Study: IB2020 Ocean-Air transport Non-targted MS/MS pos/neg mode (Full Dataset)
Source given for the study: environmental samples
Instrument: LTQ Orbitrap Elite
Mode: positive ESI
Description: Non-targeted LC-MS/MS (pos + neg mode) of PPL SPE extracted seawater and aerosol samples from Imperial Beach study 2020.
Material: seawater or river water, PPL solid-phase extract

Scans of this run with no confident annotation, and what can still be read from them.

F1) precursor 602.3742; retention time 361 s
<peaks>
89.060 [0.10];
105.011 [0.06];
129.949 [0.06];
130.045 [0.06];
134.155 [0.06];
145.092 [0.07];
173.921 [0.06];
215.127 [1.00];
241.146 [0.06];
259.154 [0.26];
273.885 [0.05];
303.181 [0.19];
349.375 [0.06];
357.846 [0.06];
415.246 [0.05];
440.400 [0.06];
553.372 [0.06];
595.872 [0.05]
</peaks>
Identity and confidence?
Ion C27H56NO13+, likely [M+NH4]+ of C27H52O13; structure open. A better scan would help confirm this.
Peaks: 89.060 C4H9O2+; 215.127 C11H19O4+; 303.181 C18H25NO3+•
Candidates for C27H52O13 [M+NH4]+, with the chance of each: O=C(O)CCCCCCCC(=O)OCCOCCOCCOCCOCCOCCOCCOCCOCCO (in silico) (13%); O=C(CCCCCCCC(=O)OCCOCCOCCOCCOCCO)OCCOCCOCCOCCO (in silico) (6%); other (81%)

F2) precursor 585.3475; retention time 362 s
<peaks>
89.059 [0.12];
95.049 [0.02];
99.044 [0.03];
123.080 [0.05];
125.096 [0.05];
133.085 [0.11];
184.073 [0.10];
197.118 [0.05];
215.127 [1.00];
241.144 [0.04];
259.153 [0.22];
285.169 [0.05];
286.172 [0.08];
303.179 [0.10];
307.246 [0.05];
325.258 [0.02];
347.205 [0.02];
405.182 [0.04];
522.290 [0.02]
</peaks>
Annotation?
Ion C27H53O13+, likely [M+H]+ of C27H52O13; structure open.
Peaks: 89.059 C4H9O2+; 123.080 C8H11O+; 125.096 C8H13O+; 133.085 C6H13O3+; 215.127 C11H19O4+; 259.153 C13H23O5+; 285.169 C15H25O5+; 303.179 C15H27O6+; 307.246 C16H35O5+
Candidates for C27H52O13 [M+H]+, with the chance of each: O=C(O)CCCCCCCC(=O)OCCOCCOCCOCCOCCOCCOCCOCCOCCO (in silico) (9%); O=C(CCCCCCCC(=O)OCCOCCOCCOCCOCCO)OCCOCCOCCOCCO (in silico) (8%); other (83%)

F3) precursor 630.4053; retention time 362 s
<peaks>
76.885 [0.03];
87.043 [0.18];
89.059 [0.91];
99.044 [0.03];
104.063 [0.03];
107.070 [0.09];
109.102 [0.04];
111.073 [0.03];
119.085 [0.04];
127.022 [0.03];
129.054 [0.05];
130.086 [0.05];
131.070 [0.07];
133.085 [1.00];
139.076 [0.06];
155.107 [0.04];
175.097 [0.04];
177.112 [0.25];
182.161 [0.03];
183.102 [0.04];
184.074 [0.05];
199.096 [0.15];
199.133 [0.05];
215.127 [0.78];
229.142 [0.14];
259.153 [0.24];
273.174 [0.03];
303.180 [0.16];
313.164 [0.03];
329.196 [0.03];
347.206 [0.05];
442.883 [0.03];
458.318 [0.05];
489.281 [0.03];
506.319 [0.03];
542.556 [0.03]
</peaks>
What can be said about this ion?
Ion C29H60NO13+, likely [M+NH4]+ of C29H56O13; structure open. A better scan would help confirm this.
Peaks: 87.043 C4H7O2+; 89.059 C4H9O2+; 107.070 C4H11O3+; 129.054 C6H9O3+; 131.070 C6H11O3+; 133.085 C6H13O3+; 139.076 C8H11O2+; 177.112 C8H17O4+; 199.096 C10H15O4+; 215.127 C11H19O4+; 229.142 C12H21O4+; 259.153 C13H23O5+; 303.180 C15H27O6+

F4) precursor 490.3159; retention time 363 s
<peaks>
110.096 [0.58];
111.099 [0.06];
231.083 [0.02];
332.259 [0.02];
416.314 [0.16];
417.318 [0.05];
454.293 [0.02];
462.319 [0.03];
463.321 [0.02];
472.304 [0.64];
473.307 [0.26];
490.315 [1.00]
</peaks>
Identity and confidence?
Ion formula probably C28H44NO6+.
Peaks: 110.096 C7H12N+; 416.314 C26H42NO3+; 462.319 C27H44NO5+; 472.304 C28H42NO5+; 490.315 C28H44NO6+ (precursor)
Candidates for C28H43NO6 [M+H]+, with the chance of each: Borrelidin, CC1CC(C)CC(C)C(O)C(C#N)=CC=CCC(C2CCCC2C(=O)O)OC(=O)CC(O)C(C)C1 (18%); other (82%)

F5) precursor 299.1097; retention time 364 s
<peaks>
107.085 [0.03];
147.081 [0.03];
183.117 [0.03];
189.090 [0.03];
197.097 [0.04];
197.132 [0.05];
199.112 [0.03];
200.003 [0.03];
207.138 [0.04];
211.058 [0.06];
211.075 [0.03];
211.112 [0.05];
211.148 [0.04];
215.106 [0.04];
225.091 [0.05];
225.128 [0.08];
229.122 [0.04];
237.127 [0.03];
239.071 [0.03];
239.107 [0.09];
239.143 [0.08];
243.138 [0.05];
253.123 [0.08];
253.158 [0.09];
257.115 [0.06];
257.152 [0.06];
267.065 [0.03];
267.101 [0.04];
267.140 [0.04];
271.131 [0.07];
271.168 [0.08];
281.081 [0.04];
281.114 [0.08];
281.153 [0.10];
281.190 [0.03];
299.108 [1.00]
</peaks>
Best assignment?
Probably not a sample metabolite as such: calcium adduct ion, CaC12H23N2O2S+.

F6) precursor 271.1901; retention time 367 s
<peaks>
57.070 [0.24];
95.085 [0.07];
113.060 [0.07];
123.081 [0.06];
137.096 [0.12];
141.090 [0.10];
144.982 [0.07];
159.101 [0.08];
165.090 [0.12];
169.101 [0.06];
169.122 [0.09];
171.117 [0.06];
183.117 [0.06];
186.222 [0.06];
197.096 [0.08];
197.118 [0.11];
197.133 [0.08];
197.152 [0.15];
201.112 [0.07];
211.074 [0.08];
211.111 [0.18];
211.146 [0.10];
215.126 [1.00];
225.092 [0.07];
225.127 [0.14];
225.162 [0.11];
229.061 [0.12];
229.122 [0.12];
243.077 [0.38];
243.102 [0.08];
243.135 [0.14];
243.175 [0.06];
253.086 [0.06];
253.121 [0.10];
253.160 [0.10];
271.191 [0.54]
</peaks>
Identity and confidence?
Ion formula C15H27O4+; adduct and structure open. A better scan would help confirm this.

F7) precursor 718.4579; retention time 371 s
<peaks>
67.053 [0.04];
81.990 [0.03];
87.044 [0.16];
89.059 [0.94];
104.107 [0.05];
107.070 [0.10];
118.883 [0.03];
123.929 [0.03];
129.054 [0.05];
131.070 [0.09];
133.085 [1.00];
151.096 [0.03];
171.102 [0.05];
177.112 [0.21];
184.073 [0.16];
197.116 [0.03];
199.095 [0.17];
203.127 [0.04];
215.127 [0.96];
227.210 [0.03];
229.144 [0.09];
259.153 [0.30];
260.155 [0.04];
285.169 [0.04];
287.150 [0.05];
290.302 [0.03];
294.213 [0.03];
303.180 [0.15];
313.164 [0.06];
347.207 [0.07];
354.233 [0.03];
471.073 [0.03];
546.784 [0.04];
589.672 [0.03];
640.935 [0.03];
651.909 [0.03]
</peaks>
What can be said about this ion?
Ion C33H68NO15+, likely [M+NH4]+ of C33H64O15; structure open.
Peaks: 87.044 C4H7O2+; 89.059 C4H9O2+; 107.070 C4H11O3+; 129.054 C6H9O3+; 131.070 C6H11O3+; 133.085 C6H13O3+; 171.102 C9H15O3+; 177.112 C8H17O4+; 184.073 C9H12O4+•; 199.095 C10H15O4+; 203.127 C10H19O4+; 215.127 C11H19O4+; 259.153 C13H23O5+

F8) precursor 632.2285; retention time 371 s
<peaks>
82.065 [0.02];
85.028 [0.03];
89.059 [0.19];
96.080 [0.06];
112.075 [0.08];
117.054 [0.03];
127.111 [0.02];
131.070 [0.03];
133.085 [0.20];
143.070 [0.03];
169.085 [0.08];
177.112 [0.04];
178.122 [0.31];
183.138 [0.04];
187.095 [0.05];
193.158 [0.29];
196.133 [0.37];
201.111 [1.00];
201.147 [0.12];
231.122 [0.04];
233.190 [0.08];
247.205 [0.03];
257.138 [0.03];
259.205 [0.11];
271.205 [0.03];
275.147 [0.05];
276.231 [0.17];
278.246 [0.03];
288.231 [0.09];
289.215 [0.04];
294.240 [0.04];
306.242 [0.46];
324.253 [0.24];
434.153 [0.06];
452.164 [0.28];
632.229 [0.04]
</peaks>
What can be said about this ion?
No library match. Ranked ion formulas (unconfirmed): C26H38N3O15+ (score 0.11, explains 97%). Losses from the precursor: C6H12O6 to 452.164. Low-mass fragments fit 169.085 C9H13O3+, 133.085 C6H13O3+, 112.075 C6H10NO+, 96.080 C6H10N+, 89.059 C4H9O2+. Commonly read as 133.085 (polyethylene glycol unit), 89.059 (polyethylene glycol unit), though other structures fit.

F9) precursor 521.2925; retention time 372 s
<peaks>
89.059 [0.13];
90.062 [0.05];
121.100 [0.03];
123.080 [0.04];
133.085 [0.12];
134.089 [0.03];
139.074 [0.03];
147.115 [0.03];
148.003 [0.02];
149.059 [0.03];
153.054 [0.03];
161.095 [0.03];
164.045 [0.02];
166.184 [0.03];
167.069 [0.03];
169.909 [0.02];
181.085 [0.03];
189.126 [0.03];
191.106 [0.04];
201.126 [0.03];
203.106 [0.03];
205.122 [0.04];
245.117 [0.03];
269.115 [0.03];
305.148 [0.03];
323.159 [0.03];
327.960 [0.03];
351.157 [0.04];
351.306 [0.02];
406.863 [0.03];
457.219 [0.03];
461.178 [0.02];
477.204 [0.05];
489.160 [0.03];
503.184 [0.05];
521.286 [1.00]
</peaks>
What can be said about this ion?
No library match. No formula scored well. Low-mass fragments fit 153.054 C8H9O3+, 133.085 C6H13O3+, 123.080 C8H11O+, 121.100 C9H13+, 89.059 C4H9O2+. Commonly read as 133.085 (polyethylene glycol unit), 89.059 (polyethylene glycol unit), though other structures fit.

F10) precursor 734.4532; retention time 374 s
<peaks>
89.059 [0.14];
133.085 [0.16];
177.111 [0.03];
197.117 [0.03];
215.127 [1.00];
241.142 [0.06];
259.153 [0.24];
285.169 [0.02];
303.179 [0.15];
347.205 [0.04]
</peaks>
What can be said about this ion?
Ion C33H68NO16+, likely [M+NH4]+ of C33H64O16; structure open.
Peaks: 89.059 C4H9O2+; 133.085 C6H13O3+; 215.127 C11H19O4+; 241.142 C13H21O4+; 259.153 C13H23O5+; 303.179 C15H27O6+; 347.205 C17H31O7+

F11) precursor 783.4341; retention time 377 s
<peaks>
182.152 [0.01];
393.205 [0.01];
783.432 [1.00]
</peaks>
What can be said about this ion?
Ion formula C35H68NaO17+; adduct and structure open. Another ion of the same compound would help confirm this.

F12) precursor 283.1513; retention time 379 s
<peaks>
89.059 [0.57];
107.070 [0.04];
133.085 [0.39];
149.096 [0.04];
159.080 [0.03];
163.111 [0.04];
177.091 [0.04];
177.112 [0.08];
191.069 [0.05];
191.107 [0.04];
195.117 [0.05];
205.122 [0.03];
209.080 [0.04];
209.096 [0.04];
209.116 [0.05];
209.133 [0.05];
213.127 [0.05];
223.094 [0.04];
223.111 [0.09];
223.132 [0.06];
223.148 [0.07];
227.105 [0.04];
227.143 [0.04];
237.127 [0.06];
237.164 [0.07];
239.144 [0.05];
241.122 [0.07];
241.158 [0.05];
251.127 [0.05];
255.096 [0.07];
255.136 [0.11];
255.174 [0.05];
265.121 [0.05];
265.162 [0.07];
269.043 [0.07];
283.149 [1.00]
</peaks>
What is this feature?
Ion formula probably C13H24NaO5+. This spectrum alone may not be enough to confirm it.
Peaks: 89.059 C4H9O2+; 107.070 C4H11O3+; 133.085 C6H13O3+; 149.096 C10H13O+; 159.080 C11H11O+; 163.111 C11H15O+; 177.091 C11H13O2+; 177.112 C8H17O4+; 209.116 C12H17O3+; 223.132 C13H19O3+; 283.149 C13H24NaO5+ (precursor)

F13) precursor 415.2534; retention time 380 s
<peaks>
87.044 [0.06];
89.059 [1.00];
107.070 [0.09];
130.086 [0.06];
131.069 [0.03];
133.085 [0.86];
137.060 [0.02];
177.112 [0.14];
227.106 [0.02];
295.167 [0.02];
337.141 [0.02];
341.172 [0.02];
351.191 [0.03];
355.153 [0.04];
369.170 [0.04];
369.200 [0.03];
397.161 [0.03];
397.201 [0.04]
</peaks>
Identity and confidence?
[M+H]+ of C18H38O10; best candidate, uncertain: Nonaethylene glycol, OCCOCCOCCOCCOCCOCCOCCOCCOCCO. Likely class: Organooxygen compounds.
Peaks: 87.044 C4H7O2+; 89.059 C4H9O2+; 107.070 C4H11O3+; 133.085 C6H13O3+; 177.112 C8H17O4+
Candidates for C18H38O10 [M+H]+, with the chance of each: Nonaethylene glycol, OCCOCCOCCOCCOCCOCCOCCOCCOCCO (58%); other (42%)

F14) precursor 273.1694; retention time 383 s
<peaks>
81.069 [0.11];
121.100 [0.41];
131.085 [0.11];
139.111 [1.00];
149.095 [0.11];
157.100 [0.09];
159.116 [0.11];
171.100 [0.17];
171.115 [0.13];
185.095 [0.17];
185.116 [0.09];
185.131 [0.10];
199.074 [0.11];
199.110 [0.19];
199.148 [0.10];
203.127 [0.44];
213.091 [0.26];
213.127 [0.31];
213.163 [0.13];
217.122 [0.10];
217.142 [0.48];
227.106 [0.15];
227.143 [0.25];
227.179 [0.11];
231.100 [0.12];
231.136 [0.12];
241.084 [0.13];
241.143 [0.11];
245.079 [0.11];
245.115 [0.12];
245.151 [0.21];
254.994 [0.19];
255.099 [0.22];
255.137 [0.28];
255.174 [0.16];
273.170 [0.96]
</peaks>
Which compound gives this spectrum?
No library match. Ranked ion formulas (unconfirmed): C14H25O5+ (score 0.40, explains 43%). Losses from the precursor: CH4O to 241.143. Low-mass fragments fit 171.100 C9H15O3+, 139.111 C9H15O+, 121.100 C9H13+, 81.069 C6H9+.

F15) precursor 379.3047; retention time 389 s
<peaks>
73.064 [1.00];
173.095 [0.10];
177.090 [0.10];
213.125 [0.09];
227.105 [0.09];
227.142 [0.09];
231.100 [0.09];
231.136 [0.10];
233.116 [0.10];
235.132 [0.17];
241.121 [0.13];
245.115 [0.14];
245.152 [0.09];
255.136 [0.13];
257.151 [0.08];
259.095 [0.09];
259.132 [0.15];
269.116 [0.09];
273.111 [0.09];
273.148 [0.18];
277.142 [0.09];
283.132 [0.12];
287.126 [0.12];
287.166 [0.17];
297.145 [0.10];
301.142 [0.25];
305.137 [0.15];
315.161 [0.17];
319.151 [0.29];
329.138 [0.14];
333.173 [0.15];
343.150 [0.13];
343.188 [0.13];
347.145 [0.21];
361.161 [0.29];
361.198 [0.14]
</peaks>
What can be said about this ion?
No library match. No formula scored well. Low-mass fragments fit 73.064 C4H9O+.

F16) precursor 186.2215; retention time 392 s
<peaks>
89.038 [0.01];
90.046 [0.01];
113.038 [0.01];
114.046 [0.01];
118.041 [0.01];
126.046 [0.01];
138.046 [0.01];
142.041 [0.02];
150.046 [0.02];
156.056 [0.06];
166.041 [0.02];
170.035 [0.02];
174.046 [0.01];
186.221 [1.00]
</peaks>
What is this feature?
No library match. No formula scored well.
